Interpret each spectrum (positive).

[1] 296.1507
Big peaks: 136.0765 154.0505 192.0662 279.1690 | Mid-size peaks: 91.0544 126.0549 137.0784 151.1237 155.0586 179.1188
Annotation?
Ion formula probably C15H22NO5+. Observed at 173 s.
Peak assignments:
91.0544 = C7H7+
126.0549 = C6H8NO2+
136.0765 = C8H10NO+
154.0505 = C7H8NO3+
155.0586 = C7H9NO3+•
192.0662 = C10H10NO3+
Possible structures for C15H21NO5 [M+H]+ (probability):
15% Boc-Tyr-OMe, COC(=O)C(Cc1ccc(O)cc1)NC(=O)OC(C)(C)C
85% not listed

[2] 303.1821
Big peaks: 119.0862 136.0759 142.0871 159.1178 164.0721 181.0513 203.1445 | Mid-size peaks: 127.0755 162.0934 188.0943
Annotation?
Ion formula probably C15H27O6+. This scan alone may not settle the call. Much of the strong signal is not assigned to this ion. Observed at 198 s.

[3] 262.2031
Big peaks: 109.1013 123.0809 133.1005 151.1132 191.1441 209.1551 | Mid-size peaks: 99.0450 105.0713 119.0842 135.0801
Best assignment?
C13H28NO4+; most likely C13H24O4 as [M+NH4]+. No structure assigned. Observed at 203 s.
Peak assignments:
99.0450 = C5H7O2+
109.1013 = C8H13+
123.0809 = C8H11O+
133.1005 = C10H13+
135.0801 = C9H11O+
151.1132 = C10H15O+
191.1441 = C13H19O+ loss of H9NO3
209.1551 = C13H21O2+ loss of 2 H2O + NH3

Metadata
Species: Homo sapiens
Mass spectrometer: impact
Method: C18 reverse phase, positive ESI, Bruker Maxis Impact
Clinical group: healthy
Material: feces
Extract: methanol-water (1:1)
Title: SEED Grants - - Fecal
